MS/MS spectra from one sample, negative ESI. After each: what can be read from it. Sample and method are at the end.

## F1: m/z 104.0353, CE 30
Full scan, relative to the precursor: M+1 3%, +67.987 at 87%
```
(74.0247, 1000) (C2H4NO2- glycinate)
(104.0352, 933) (precursor)
```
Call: [M-H]- of C3H7NO3: SERINE, NC(CO)C(=O)O. Class: Carboxylic acids and derivatives. Retention 0.6 min.
Chance of each structure for C3H7NO3 [M-H]-: SERINE, NC(CO)C(=O)O: 0.91; none of these: 0.09

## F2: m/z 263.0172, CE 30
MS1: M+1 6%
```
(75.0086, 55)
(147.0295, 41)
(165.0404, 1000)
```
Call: Neutral losses: H3PO4 to 165.0404. Tentative formulas, best first: C5H12O10P- (67% of fragment height). If right, neutral C5H13O10P, [M-H]-. Assuming C5H12O10P-: assigned ions: 165.0404 C5H9O6-, 75.0086 C2H3O3-. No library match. Retention 0.6 min.

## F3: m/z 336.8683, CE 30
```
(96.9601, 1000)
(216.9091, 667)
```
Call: Reads as inorganic or metal-containing ion. The spectrum may be mixed. Retention 0.8 min.

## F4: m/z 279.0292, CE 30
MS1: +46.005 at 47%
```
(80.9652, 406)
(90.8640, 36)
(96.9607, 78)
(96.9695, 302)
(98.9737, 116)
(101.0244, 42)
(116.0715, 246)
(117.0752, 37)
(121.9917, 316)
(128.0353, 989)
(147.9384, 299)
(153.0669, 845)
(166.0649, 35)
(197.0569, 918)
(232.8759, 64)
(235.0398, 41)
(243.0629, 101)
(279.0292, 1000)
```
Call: Tentative formulas, best first: C8H11N2O7S- (61% of fragment height). If right, neutral C8H12N2O7S, [M-H]-. Assuming C8H11N2O7S-: fragment formulas: 235.0398 C7H11N2O5S-, 197.0569 C8H9N2O4-, 153.0669 C7H9N2O2-, 128.0353 C5H6NO3-, 121.9917 C2H4NO3S-, 116.0715 C5H10NO2-, 101.0244 C4H5O3-, 96.9607 HO4S-, 80.9652 HO3S-. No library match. Retention 0.8 min.

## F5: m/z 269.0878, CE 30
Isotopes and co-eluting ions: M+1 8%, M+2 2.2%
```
(89.0244, 1000) (C3H5O3- loss of C6H12O6)
```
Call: The ion is C9H17O9-. This scan alone may not settle the call. Retention 0.9 min.

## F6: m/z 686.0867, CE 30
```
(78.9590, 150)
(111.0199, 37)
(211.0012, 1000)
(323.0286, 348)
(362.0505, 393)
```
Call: Formula: undetermined. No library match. Retention 0.9 min.

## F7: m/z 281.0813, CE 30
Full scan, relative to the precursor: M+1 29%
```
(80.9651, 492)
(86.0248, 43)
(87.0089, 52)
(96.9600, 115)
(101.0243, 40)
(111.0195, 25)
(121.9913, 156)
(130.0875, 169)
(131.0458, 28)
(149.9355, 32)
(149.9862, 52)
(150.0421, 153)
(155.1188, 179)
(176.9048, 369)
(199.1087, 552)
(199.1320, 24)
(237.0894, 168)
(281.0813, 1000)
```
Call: Small ions: 155.1188 C8H15N2O-, 130.0875 C6H12NO2-, 101.0243 C4H5O3-, 87.0089 C3H3O3-, 86.0248 C3H4NO2-. Formula: undetermined. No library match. Retention 1.0 min.

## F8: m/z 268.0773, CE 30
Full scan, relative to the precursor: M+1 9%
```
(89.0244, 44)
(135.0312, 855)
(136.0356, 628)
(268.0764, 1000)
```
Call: Ion C10H11N4O5-, likely [M-H]- of C10H12N4O5; structure open. What was isolated is the M+1 isotope of that ion. Retention 1.1 min.

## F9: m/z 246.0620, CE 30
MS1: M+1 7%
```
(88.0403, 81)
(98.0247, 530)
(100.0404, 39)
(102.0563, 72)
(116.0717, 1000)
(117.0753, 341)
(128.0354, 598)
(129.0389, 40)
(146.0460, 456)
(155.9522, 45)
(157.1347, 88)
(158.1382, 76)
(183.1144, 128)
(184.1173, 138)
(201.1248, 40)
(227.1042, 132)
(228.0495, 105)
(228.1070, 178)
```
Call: Tentative formulas, best first: C9H12NO7- (54% of fragment height). If right, neutral C9H13NO7, [M-H]-. Assuming C9H12NO7-: fragment formulas: 146.0460 C5H8NO4-, 128.0354 C5H6NO3-, 116.0717 C5H10NO2-, 102.0563 C4H8NO2-, 98.0247 C4H4NO2-, 88.0403 C3H6NO2-. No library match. Retention 1.2 min.

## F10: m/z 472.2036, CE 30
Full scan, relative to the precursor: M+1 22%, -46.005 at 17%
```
(96.9602, 72)
(101.0247, 91) (C4H5O3-)
(127.0518, 53)
(128.0356, 270) (C5H6NO3-)
(130.0874, 1000) (C6H12NO2-)
(145.0620, 48)
(185.0573, 75)
(199.0730, 44)
(202.1081, 260) (C9H16NO4-)
(238.0850, 47)
(242.0791, 42)
(242.1144, 37)
(256.0957, 37)
(292.2602, 32)
(410.1671, 52) (C16H28NO11- loss of C2H6O2)
(427.1944, 53)
(428.1949, 203)
(456.0668, 44)
```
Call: Best ion formula, uncertain: C18H34NO13-. This ion alone may not settle the call. Retention 1.2 min.

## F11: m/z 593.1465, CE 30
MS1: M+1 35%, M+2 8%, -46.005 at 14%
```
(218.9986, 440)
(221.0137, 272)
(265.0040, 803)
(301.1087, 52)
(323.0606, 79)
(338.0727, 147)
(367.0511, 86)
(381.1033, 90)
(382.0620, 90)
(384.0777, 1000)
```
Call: Tentative formulas, best first: C26H31N2O10P2- (100% of fragment height). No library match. Retention 2.1 min.

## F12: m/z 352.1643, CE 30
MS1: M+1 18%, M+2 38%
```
(74.0252, 112) (C2H4NO2-)
(88.0407, 79) (C3H6NO2-)
(104.0355, 146) (C3H6NO3-)
(186.8659, 192)
(226.9541, 117)
(254.1884, 193) (C13H24N3O2- loss of CH3ClO3)
(286.1771, 593) (C13H24N3O4- loss of CH3ClO)
(316.1882, 1000) (C14H26N3O5- loss of HCl)
(327.6707, 76)
```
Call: Ion C14H27ClN3O5-, likely [M+Cl]- of C14H27N3O5; structure open. This ion alone may not settle the call. Retention 2.1 min.

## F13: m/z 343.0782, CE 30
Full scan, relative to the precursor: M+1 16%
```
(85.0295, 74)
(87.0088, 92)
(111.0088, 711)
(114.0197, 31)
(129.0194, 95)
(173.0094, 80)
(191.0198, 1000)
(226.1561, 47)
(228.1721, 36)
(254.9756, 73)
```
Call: Small ions: 173.0094 C6H5O6-, 129.0194 C5H5O4-, 111.0088 C5H3O3-, 87.0088 C3H3O3-, 85.0295 C4H5O2-. Formula: undetermined. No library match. Retention 2.1 min.

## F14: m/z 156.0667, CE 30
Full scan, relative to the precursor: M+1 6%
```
(41.0005, 13)
(41.9986, 23) (CNO- loss of C6H10O2)
(82.0663, 22) (C5H8N- loss of C2H2O3)
(86.0249, 16) (C3H4NO2- loss of C4H6O)
(89.0245, 29) (C3H5O3- loss of C4H5N)
(106.9865, 13)
(112.0409, 18) (C5H6NO2- loss of C2H4O)
(116.9375, 14)
(124.0421, 15)
(156.0667, 1000) (precursor)
```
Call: Ion C7H10NO3-, likely [M-H]- of C7H11NO3; structure open. Retention 2.4 min.

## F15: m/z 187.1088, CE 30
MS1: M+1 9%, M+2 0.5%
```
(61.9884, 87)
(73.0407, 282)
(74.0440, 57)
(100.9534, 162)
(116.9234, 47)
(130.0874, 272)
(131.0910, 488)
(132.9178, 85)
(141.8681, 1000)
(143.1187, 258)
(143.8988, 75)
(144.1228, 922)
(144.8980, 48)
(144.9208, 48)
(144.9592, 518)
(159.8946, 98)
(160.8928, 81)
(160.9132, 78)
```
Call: The ion is C8H15N2O3-. Possibly formed in the source. Much of the strong signal is not assigned to this ion. Retention 2.4 min.

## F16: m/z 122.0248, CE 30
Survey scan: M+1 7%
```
(46.8840, 17)
(78.0349, 78) (C5H4N- loss of CO2)
(85.2478, 14)
(94.0298, 192) (C5H4NO- loss of CO)
(99.3664, 14)
(112.2838, 16)
(119.5752, 17)
(122.0245, 1000) (precursor)
```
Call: Ion C6H4NO2-, likely [M-H]- of C6H5NO2; structure open. Retention 2.7 min.
Chance of each structure for C6H5NO2 [M-H]-: Isonicotinic acid, O=C(O)c1ccncc1: 0.30; nicotinic acid, O=C(O)c1cccnc1: 0.18; Picolinic acid, O=C(O)c1ccccn1: 0.14; 1,4-dihydrofuro[3,4-b]pyrrol-6-one, O=C1OCc2cc[nH]c21: 0.07; 3,4-dihydrofuro[3,2-b]pyrrol-2-one, O=C1Cc2[nH]ccc2O1: 0.06; none of these: 0.25

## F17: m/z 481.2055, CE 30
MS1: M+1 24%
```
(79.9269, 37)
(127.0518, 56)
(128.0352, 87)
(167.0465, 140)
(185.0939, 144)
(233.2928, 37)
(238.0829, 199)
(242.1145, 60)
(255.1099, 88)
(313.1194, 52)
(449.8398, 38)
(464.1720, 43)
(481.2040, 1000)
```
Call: Small ions: 128.0352 C5H6NO3-, 127.0518 C5H7N2O2-. Formula: undetermined. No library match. Retention 2.7 min.

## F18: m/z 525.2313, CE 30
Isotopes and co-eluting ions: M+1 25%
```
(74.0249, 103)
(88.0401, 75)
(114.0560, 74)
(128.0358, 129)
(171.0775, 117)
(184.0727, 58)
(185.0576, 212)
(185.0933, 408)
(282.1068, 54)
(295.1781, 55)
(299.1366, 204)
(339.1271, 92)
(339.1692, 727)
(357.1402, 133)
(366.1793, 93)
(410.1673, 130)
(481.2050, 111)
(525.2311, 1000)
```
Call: Small ions: 171.0775 C7H11N2O3-, 128.0358 C5H6NO3-, 114.0560 C5H8NO2-, 88.0401 C3H6NO2-, 74.0249 C2H4NO2-. Formula: undetermined. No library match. Retention 2.8 min.

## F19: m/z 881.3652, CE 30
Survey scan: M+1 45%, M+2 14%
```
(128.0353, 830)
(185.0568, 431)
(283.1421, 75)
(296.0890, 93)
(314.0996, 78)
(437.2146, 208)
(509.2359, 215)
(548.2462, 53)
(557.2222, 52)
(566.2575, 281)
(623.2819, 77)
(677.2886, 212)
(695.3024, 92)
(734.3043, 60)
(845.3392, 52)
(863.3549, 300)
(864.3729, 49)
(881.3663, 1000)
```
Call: Neutral losses: H2O to 863.3549. Small ions: 128.0353 C5H6NO3-. Formula: undetermined. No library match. Retention 2.9 min.

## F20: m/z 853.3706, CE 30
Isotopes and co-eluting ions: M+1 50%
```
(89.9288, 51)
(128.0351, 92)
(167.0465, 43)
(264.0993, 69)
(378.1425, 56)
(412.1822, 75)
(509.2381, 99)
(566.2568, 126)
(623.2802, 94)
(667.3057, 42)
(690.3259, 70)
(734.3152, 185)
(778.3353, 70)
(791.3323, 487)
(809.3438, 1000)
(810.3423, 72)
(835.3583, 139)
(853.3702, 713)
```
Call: Neutral losses: H2O to 835.3583. Small ions: 128.0351 C5H6NO3-. Formula: undetermined. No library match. Retention 2.9 min.

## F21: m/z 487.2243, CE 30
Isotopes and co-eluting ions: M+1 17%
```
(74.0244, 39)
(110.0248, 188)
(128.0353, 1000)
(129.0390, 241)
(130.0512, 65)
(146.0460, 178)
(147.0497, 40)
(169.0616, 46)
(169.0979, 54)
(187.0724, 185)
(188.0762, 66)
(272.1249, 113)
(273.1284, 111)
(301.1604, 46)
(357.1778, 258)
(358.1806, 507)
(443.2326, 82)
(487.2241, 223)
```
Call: The ion is C20H32N5O9-. What was isolated is the M+1 isotope of that ion. Retention 3.0 min.

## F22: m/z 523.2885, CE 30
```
(127.0514, 429) (C5H7N2O2-)
(128.0353, 72) (C5H6NO3-)
(145.0620, 125) (C5H9N2O3-)
(167.0463, 1000) (C7H7N2O3-)
(184.0724, 44) (C7H10N3O3-)
(198.1246, 48) (C9H16N3O2-)
(209.1296, 136) (C11H17N2O2-)
(213.1242, 48) (C10H17N2O3-)
(224.1040, 135) (C10H14N3O3-)
(236.1403, 56) (C12H18N3O2-)
(242.1148, 682) (C10H16N3O4-)
(269.1257, 59) (C11H17N4O4-)
(280.1310, 54) (C13H18N3O4-)
(311.2085, 43)
(325.1873, 35)
(355.1987, 77) (C16H27N4O5- loss of C8H12N2O2)
(479.2629, 73) (C22H35N6O6- loss of C2H4O)
(505.2420, 111)
```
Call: Best ion formula, uncertain: C24H39N6O7-. This ion alone may not settle the call. The spectrum may be mixed. Retention 3.4 min.

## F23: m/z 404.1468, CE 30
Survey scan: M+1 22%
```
(84.0176, 41)
(102.0560, 48) (C4H8NO2-)
(109.0403, 39)
(125.8733, 45)
(127.0512, 192) (C5H7N2O2-)
(127.8706, 81)
(128.0354, 1000) (C5H6NO3-)
(146.0463, 298) (C5H8NO4-)
(146.0606, 49) (C9H8NO-)
(162.8392, 211)
(174.0552, 68) (C10H8NO2-)
(231.1156, 40)
(232.0983, 59) (C13H14NO3- loss of C6H8N2O4)
(257.0933, 277) (C14H13N2O3- loss of C5H9NO4)
(275.1038, 494) (C14H15N2O4- loss of C5H7NO3)
(292.0755, 37)
(360.1594, 104)
(404.1469, 156) (precursor)
```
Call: Best ion formula, uncertain: C19H22N3O7-. Retention 3.6 min.

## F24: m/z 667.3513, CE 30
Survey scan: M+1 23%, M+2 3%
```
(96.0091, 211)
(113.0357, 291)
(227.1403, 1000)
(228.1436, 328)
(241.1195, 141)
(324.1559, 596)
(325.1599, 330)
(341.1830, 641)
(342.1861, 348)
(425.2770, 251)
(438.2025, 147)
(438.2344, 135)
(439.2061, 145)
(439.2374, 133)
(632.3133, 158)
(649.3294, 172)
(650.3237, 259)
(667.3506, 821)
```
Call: Ion C30H48N7O10-, likely [M-H]- of C30H49N7O10; structure open. What was isolated is the M+1 isotope of that ion. Retention 3.6 min.

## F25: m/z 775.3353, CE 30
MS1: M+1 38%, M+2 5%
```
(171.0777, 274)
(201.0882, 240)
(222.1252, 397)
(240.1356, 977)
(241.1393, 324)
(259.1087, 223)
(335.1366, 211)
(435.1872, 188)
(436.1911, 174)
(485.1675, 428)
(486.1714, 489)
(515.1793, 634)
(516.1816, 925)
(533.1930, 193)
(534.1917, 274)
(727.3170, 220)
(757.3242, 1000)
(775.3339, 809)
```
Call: Ion C35H48N7O13-, likely [M-H]- of C35H49N7O13; structure open. What was isolated is the M+1 isotope of that ion. Retention 3.6 min.

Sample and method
Species: Lacticaseibacillus casei
Acquired on: Thermo Orbitrap Exploris 120
Time: 2 hours
Medium: MRS
Genotype: wild type
Treatment: hydrogen peroxide oxidative stress
Dose: 1.5 mM
Material: bacterial cells
Method: negative ion mode, reversed phase
Data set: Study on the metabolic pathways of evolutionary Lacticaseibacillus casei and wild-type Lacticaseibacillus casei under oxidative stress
